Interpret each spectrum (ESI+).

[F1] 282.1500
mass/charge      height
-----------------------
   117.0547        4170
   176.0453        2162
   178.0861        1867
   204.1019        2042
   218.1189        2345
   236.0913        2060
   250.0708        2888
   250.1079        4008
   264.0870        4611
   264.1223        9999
Low-mass fragments fit 117.0547 C5H9O3+. Formula: undetermined. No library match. tR 2.9 min.

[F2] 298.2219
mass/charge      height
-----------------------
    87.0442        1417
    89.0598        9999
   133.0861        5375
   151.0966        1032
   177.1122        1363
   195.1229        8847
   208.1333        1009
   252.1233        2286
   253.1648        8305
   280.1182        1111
Best ion formula, uncertain: C13H32NO6+. This scan alone may not settle the call. tR 2.9 min.
Peak assignments: 253.1648 C11H25O6+ (C2H7N lost); 195.1229 C8H19O5+; 151.0966 C6H15O4+; 133.0861 C6H13O3+; 89.0598 C4H9O2+; 87.0442 C4H7O2+

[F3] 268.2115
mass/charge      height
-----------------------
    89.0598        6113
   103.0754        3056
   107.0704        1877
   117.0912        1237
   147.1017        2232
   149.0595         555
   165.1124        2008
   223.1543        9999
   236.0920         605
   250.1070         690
Ion C12H30NO5+, likely [M+NH4]+ of C12H26O5; structure open. Class: Organooxygen compounds. tR 3.1 min.
Peak assignments: 223.1543 C10H23O5+ (C2H7N lost); 165.1124 C7H17O4+; 147.1017 C7H15O3+; 117.0912 C6H13O2+; 107.0704 C4H11O3+; 103.0754 C5H11O2+; 89.0598 C4H9O2+

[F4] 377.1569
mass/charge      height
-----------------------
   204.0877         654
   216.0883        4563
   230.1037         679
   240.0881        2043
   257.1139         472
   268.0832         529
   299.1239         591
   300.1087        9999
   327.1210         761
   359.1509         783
Formula: undetermined. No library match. tR 2.8 min.

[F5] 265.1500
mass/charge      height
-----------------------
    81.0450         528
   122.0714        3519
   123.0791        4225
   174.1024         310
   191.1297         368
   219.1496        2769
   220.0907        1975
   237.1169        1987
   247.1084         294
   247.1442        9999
Low-mass fragments fit 122.0714 C6H8N3+, 81.0450 C4H5N2+. Formula: undetermined. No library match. tR 3.1 min.

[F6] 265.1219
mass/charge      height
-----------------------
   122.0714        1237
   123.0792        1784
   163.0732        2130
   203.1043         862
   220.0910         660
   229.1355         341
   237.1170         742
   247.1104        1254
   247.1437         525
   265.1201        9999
Losses from the precursor: H2O to 247.1104. Low-mass fragments fit 122.0714 C6H8N3+. Formula: undetermined. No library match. tR 3.2 min.

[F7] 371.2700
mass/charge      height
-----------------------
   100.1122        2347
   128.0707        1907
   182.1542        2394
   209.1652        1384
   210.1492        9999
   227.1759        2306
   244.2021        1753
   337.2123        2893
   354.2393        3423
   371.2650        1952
Low-mass fragments fit 128.0707 C6H10NO2+, 100.1122 C6H14N+. Formula: undetermined. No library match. tR 3.3 min.

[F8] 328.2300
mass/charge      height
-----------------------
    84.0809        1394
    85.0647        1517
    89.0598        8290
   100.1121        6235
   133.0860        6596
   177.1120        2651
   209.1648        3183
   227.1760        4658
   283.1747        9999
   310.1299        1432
Low-mass fragments fit 100.1121 C6H14N+, 89.0598 C4H9O2+, 85.0647 C5H9O+, 84.0809 C5H10N+. Formula: undetermined. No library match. tR 2.8 min.

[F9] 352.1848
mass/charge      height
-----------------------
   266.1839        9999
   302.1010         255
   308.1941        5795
Losses from the precursor: CO2 to 308.1941, C3H2O3 to 266.1839. Formula: undetermined. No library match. tR 3.1 min.

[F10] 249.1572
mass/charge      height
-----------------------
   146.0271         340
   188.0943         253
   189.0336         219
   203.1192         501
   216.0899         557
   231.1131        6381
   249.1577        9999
The ion is C12H22N2NaO2+. This ion alone may not settle the call. tR 2.8 min.

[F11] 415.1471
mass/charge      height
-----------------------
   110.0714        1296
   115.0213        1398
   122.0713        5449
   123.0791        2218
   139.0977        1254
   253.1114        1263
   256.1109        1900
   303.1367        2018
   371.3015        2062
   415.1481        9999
Low-mass fragments fit 139.0977 C6H11N4+, 122.0713 C6H8N3+, 110.0714 C5H8N3+. Formula: undetermined. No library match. tR 3.2 min.

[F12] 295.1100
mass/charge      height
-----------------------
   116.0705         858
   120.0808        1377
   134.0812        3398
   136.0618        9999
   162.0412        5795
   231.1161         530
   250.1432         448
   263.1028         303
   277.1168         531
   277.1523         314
Low-mass fragments fit 162.0412 C6H4N5O+, 136.0618 C5H6N5+, 134.0812 C5H12NO3+, 120.0808 C8H10N+, 116.0705 C5H10NO2+. Formula: undetermined. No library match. tR 3.1 min.

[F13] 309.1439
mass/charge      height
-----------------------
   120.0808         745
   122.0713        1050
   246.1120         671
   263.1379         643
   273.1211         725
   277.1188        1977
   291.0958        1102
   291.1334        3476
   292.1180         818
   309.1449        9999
Best ion formula, uncertain: C15H21N2O5+. This scan alone may not settle the call. tR 2.8 min.
Peak assignments: 309.1449 C15H21N2O5+ (precursor); 292.1180 C15H18NO5+ (NH3 lost); 291.1334 C15H19N2O4+ (H2O lost); 277.1188 C14H17N2O4+ (CH4O lost); 246.1120 C14H16NO3+ (CH5NO2 lost); 120.0808 C8H10N+

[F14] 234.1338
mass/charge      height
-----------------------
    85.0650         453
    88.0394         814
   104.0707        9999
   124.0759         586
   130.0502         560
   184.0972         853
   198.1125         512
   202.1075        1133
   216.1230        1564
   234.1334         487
[M+H]+ of C10H19NO5; best candidate, uncertain: Methyl pantothenate, COC(=O)CCNC(=O)C(O)C(C)(C)CO. Class: Carboxylic acids and derivatives. tR 3.1 min.
Peak assignments: 234.1334 C10H20NO5+ (precursor); 216.1230 C10H18NO4+ (H2O lost); 202.1075 C9H16NO4+ (CH4O lost); 198.1125 C10H16NO3+ (2 H2O lost); 184.0972 C9H14NO3+ (CH6O2 lost); 130.0502 C5H8NO3+; 124.0759 C7H10NO+; 104.0707 C4H10NO2+; 88.0394 C3H6NO2+; 85.0650 C5H9O+
Ranked candidates for C10H19NO5 [M+H]+: Methyl pantothenate, COC(=O)CCNC(=O)C(O)C(C)(C)CO 0.64; not listed 0.36

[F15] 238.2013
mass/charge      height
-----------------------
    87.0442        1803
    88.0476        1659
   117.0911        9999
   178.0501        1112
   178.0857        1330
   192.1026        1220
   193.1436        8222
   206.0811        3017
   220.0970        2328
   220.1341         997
Ion C11H28NO4+, likely [M+NH4]+ of C11H24O4; structure open. tR 3.2 min.
Peak assignments: 193.1436 C9H21O4+ (C2H7N lost); 117.0911 C6H13O2+; 87.0442 C4H7O2+

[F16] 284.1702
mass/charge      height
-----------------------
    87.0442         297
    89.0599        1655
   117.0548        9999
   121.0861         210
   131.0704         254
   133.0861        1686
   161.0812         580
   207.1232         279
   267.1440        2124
[M+NH4]+ of C11H22O7; best candidate, uncertain: COC(=O)COCCOCCOCCOCCO. Class: Carboxylic acids and derivatives. tR 3.3 min.
Peak assignments: 267.1440 C11H23O7+ (NH3 lost); 133.0861 C6H13O3+; 117.0548 C5H9O3+; 89.0599 C4H9O2+
Ranked candidates for C11H22O7 [M+NH4]+: COC(=O)COCCOCCOCCOCCO 0.69; not listed 0.31

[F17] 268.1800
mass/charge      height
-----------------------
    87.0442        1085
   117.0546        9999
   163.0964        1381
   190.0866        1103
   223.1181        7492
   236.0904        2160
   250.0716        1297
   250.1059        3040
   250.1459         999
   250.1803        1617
Formula: undetermined. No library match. tR 2.7 min.

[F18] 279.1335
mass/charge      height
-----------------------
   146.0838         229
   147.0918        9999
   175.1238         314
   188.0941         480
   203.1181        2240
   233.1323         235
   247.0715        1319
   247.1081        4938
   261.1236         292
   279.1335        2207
[M+H]+ of C14H18N2O4; best candidate, uncertain: alpha-ribazole, Cc1cc2ncn(C3OC(CO)C(O)C3O)c2cc1C. Class: Nucleoside and nucleotide analogues. tR 3.3 min.
Peak assignments: 279.1335 C14H19N2O4+ (precursor); 247.1081 C13H15N2O3+ (CH4O lost); 203.1181 C12H15N2O+ (C2H4O3 lost); 147.0918 C9H11N2+
Ranked candidates for C14H18N2O4 [M+H]+: alpha-ribazole, Cc1cc2ncn(C3OC(CO)C(O)C3O)c2cc1C 0.69; not listed 0.31

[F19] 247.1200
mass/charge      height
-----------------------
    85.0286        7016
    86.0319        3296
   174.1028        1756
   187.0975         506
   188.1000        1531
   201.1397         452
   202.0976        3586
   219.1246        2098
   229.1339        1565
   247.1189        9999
Best ion formula, uncertain: C12H15N4O2+. This scan alone may not settle the call. tR 3.2 min.
Peak assignments: 247.1189 C12H15N4O2+ (precursor); 219.1246 C11H15N4O+ (CO lost); 202.0976 C11H12N3O+ (CH3NO lost); 187.0975 C10H11N4+ (C2H4O2 lost); 174.1028 C10H12N3+ (C2H3NO2 lost); 85.0286 C4H5O2+

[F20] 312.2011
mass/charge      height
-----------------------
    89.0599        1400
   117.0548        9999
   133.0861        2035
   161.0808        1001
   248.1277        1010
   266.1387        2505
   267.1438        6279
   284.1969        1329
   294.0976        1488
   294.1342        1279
Ion C13H30NO7+, likely [M+NH4]+ of C13H26O7; structure open. tR 3.3 min.
Peak assignments: 267.1438 C11H23O7+ (C2H7N lost); 161.0808 C7H13O4+; 133.0861 C6H13O3+; 117.0548 C5H9O3+; 89.0599 C4H9O2+

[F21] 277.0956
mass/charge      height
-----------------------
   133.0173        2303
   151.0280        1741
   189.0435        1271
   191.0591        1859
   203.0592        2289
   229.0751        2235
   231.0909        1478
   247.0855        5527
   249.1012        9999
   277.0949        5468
Likely calcium adduct ion: CaC10H21O6+. tR 3.3 min.

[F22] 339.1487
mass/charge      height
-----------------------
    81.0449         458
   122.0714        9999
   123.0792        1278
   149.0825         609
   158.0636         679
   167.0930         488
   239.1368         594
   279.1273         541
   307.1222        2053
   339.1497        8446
Best ion formula, uncertain: C15H23N4O3S+. tR 3.3 min.
Peak assignments: 339.1497 C15H23N4O3S+ (precursor); 307.1222 C14H19N4O2S+ (CH4O lost); 279.1273 C13H19N4OS+ (C2H4O2 lost); 167.0930 C7H11N4O+; 158.0636 C7H12NOS+; 149.0825 C7H9N4+; 123.0792 C6H9N3+•; 122.0714 C6H8N3+; 81.0449 C4H5N2+

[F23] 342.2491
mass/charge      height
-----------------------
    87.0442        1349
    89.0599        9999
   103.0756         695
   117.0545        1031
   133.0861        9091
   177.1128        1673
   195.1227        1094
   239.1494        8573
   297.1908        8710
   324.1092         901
Ion C15H36NO7+, likely [M+NH4]+ of C15H32O7; structure open. tR 3.4 min.
Peak assignments: 297.1908 C13H29O7+ (C2H7N lost); 239.1494 C10H23O6+; 195.1227 C8H19O5+; 177.1128 C8H17O4+; 133.0861 C6H13O3+; 117.0545 C5H9O3+; 103.0756 C5H11O2+; 89.0599 C4H9O2+; 87.0442 C4H7O2+

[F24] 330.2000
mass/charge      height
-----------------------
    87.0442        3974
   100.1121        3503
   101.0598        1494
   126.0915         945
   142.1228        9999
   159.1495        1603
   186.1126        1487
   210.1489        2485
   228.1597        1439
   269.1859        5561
Low-mass fragments fit 159.1495 C8H19N2O+, 142.1228 C8H16NO+, 126.0915 C7H12NO+, 101.0598 C5H9O2+, 100.1121 C6H14N+, 87.0442 C4H7O2+. Formula: undetermined. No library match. tR 3.1 min.

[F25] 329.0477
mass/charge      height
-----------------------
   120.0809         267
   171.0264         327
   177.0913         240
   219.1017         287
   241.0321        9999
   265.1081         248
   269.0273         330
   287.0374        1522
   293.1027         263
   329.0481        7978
Best ion formula, uncertain: C11H14NaO10+. Class: Carboxylic acids and derivatives. tR 3.3 min.
Peak assignments: 329.0481 C11H14NaO10+ (precursor); 287.0374 C9H12NaO9+ (C2H2O lost); 241.0321 C8H10NaO7+ (C3H4O3 lost)

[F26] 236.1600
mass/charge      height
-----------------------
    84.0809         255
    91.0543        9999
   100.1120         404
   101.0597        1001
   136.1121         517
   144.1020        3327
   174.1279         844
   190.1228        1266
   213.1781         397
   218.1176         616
Low-mass fragments fit 144.1020 C7H14NO2+, 101.0597 C5H9O2+. Formula: undetermined. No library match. tR 2.9 min.

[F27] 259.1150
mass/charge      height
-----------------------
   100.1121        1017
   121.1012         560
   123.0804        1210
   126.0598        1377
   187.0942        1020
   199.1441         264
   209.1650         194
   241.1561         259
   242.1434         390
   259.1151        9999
Best ion formula, uncertain: C10H20NaO6+. This ion alone may not settle the call. tR 3.2 min.

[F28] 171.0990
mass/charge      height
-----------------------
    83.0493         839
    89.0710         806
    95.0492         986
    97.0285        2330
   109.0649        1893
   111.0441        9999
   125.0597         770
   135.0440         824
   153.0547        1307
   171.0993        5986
Low-mass fragments fit 125.0597 C7H9O2+, 111.0441 C6H7O2+, 97.0285 C5H5O2+, 95.0492 C6H7O+. Formula: undetermined. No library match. tR 3.1 min.

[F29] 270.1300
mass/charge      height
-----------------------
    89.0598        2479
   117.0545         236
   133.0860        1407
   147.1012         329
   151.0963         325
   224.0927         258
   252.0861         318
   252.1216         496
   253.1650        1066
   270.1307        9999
Low-mass fragments fit 133.0860 C6H13O3+, 117.0545 C5H9O3+, 89.0598 C4H9O2+. Formula: undetermined. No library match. tR 3.0 min.

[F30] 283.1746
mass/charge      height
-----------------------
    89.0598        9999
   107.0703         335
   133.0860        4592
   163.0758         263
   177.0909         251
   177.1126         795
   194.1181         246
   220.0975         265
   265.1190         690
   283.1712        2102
[M+H]+ of C12H26O7, probably Hexaethylene glycol, OCCOCCOCCOCCOCCOCCO. Class: Organooxygen compounds. tR 2.8 min.
Peak assignments: 177.1126 C8H17O4+; 133.0860 C6H13O3+; 89.0598 C4H9O2+
Ranked candidates for C12H26O7 [M+H]+: Hexaethylene glycol, OCCOCCOCCOCCOCCOCCO 0.83; not listed 0.17

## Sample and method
Species: Pseudo-nitzschia delicatissima
Acquired on: Q-Exactive
Material: culture dissolved organic matter
Extract: filtered (DOM)
Title: Pseudonitzschia Metabolomes
Repository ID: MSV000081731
